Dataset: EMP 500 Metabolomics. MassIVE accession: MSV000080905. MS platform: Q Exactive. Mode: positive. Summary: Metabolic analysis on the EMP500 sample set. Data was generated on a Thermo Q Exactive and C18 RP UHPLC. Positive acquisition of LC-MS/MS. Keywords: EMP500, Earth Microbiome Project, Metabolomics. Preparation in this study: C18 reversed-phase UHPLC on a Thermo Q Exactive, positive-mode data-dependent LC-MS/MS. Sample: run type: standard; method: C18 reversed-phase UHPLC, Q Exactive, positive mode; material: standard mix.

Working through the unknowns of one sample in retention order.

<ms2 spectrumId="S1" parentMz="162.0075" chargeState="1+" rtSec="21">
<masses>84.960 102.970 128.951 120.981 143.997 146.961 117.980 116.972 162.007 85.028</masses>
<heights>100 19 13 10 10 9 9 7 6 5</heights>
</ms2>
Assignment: Reads as inorganic or metal-containing ion. Estimated probability 0.80.

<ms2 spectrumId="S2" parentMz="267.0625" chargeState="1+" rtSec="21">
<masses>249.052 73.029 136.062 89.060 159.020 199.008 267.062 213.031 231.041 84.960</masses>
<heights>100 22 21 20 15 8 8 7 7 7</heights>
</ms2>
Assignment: Likely formula C9H15O7P ([M+H]+, ion C9H16O7P+). This scan alone may not settle the call. Estimated probability 0.81.
Candidates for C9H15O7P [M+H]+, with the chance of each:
- 3-[bis(2-carboxyethyl)phosphoryl]propanoic acid, O=C(O)CCP(=O)(CCC(=O)O)CCC(=O)O, p=0.44
- none of these, p=0.56
Assigned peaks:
- 267.062: C9H16O7P+ precursor
- 249.052: C9H14O6P+ (loss of H2O)
- 231.041: C9H12O5P+ (loss of 2 H2O)
- 213.031: C9H10O4P+ (loss of 3 H2O)
- 159.020: C6H8O3P+
- 89.060: C4H9O2+
- 73.029: C3H5O2+

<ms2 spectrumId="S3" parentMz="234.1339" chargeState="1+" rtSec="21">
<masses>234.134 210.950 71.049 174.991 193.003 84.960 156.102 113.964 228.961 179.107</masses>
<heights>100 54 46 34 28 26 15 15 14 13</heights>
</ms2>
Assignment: Ion formula C10H20NO5+; adduct and structure open. This scan alone may not settle the call.

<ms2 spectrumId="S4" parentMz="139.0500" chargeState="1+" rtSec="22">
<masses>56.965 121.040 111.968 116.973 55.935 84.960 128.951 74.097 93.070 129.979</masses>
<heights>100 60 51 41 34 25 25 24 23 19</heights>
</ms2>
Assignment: Ion formula C6H7N2O2+; adduct and structure open. This scan alone may not settle the call. Some main peaks are unassigned, so the spectrum may be mixed.

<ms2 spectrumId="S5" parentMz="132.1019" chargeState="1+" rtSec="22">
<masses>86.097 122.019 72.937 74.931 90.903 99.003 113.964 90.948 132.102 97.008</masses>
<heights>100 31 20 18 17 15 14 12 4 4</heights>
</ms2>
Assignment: Likely formula C6H13NO2 ([M+H]+, ion C6H14NO2+). Some main peaks are unassigned, so the spectrum may be mixed.

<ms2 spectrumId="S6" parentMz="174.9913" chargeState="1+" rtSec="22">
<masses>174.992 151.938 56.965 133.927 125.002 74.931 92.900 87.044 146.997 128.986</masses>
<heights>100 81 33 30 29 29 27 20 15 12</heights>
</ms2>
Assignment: Reads as inorganic or metal-containing ion. Estimated probability 0.80.

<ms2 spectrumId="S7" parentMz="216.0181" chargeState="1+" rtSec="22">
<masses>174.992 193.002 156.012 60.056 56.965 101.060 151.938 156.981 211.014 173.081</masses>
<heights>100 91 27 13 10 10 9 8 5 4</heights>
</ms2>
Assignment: Reads as metal adduct ion. Estimated probability 0.53.

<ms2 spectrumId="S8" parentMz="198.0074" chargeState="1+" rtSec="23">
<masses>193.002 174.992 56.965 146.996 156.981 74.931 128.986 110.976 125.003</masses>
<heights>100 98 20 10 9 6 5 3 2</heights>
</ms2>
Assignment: Probably not a sample metabolite as such: calcium adduct ion, CaC6H8NO4+. Estimated probability 0.94.
